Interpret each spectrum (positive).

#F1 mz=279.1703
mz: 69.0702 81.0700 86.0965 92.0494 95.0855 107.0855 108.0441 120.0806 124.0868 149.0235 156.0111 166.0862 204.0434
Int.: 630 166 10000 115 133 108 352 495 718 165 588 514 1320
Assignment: Tentatively H-Leu-Phe-OH, CC(C)CC(N)C(=O)NC(Cc1ccccc1)C(=O)O or a related isomer (C15H22N2O3, [M+H]+). Likely class: Carboxylic acids and derivatives. Retention time: 156 s.
Peak formulas, by exact mass: m/z 69.0702 C5H9+; m/z 86.0965 C5H12N+; m/z 120.0806 C8H10N+; m/z 166.0862 C9H12NO2+
Ranked candidates for C15H22N2O3 [M+H]+: H-Ile-Phe, CCC(C)C(N)C(=O)NC(Cc1ccccc1)C(=O)O: 0.16; H-Leu-Phe-OH, CC(C)CC(N)C(=O)NC(Cc1ccccc1)C(=O)O: 0.12; not listed: 0.72

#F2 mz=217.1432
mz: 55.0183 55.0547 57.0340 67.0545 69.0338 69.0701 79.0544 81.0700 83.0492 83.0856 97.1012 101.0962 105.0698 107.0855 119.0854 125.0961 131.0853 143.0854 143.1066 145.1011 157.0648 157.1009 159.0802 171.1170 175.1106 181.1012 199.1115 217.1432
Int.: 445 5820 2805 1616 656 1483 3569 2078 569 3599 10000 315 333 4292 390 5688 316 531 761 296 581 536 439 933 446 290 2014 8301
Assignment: A weak lead: MG 8:0;O, C11H22O5, [M+H-H2O]+. Retention time: 157 s.
Peak formulas, by exact mass: m/z 55.0183 C3H3O+; m/z 55.0547 C4H7+; m/z 57.0340 C3H5O+; m/z 67.0545 C5H7+; m/z 69.0338 C4H5O+; m/z 69.0701 C5H9+; m/z 79.0544 C6H7+; m/z 81.0700 C6H9+; m/z 83.0492 C5H7O+; m/z 83.0856 C6H11+; m/z 97.1012 C7H13+; m/z 107.0855 C8H11+; m/z 125.0961 C8H13O+ (C3H8O3 lost); m/z 143.1066 C8H15O2+ (C3H6O2 lost); m/z 217.1432 C11H21O4+ (precursor)

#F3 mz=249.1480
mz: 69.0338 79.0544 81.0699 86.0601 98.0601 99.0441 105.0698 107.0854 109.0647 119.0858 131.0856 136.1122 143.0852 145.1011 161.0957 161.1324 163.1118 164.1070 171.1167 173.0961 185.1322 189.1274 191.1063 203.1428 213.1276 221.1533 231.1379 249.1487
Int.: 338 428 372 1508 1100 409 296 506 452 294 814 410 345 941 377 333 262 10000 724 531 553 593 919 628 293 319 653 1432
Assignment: Composition C15H21O3+; not identified further. Some main peaks are unassigned, so the spectrum may be mixed. Retention time: 159 s.

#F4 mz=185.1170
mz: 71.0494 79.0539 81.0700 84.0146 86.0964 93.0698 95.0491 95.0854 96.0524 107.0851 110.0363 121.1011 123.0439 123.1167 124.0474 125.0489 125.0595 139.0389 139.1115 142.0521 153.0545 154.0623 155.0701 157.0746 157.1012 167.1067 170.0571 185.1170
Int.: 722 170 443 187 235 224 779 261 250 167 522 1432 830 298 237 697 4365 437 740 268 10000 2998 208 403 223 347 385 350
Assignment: Composition C10H17O3+; not identified further. Retention time: 161 s.

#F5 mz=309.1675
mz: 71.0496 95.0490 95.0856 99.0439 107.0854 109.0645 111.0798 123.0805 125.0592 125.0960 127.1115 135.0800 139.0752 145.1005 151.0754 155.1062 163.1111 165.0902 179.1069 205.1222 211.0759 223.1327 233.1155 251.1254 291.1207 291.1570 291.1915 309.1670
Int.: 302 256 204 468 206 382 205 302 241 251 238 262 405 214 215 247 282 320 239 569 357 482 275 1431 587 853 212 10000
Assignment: Ion C15H26NaO5+, likely [M+Na]+ of C15H26O5; structure open. Retention time: 162 s.
Peak formulas, by exact mass: m/z 71.0496 C4H7O+; m/z 95.0490 C6H7O+; m/z 95.0856 C7H11+; m/z 99.0439 C5H7O2+; m/z 107.0854 C8H11+; m/z 109.0645 C7H9O+; m/z 111.0798 C7H11O+; m/z 123.0805 C8H11O+; m/z 125.0592 C7H9O2+; m/z 125.0960 C8H13O+; m/z 127.1115 C8H15O+; m/z 135.0800 C9H11O+; m/z 139.0752 C8H11O2+; m/z 145.1005 C11H13+; m/z 151.0754 C9H11O2+; m/z 155.1062 C9H15O2+; m/z 163.1111 C11H15O+; m/z 165.0902 C10H13O2+; m/z 179.1069 C11H15O2+; m/z 205.1222 C13H17O2+; m/z 223.1327 C13H19O3+ (C2H7NaO2 lost); m/z 233.1155 C12H18NaO3+ (C3H8O2 lost); m/z 251.1254 C12H20NaO4+ (C3H6O lost); m/z 291.1570 C15H24NaO4+ (H2O lost); m/z 309.1670 C15H26NaO5+ (precursor)

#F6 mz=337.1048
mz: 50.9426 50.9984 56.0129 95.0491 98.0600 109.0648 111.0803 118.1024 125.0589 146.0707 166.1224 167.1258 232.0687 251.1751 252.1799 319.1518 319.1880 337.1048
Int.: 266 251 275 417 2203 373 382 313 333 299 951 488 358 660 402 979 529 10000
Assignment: Ion formula probably C18H18NaO5+. This ion alone may not settle the call. Retention time: 167 s.

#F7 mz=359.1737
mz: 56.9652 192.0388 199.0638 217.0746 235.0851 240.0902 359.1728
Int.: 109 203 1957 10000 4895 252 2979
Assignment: Likely metal adduct ion. Retention time: 167 s.

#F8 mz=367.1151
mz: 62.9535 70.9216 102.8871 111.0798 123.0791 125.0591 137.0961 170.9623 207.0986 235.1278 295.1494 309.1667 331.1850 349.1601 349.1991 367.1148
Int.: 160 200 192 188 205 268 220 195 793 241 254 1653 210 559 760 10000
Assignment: Ion formula probably C19H20NaO6+. This ion alone may not settle the call. Retention time: 169 s.

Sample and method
Source given for the study: environmental samples
Instrument: Q Exactive
This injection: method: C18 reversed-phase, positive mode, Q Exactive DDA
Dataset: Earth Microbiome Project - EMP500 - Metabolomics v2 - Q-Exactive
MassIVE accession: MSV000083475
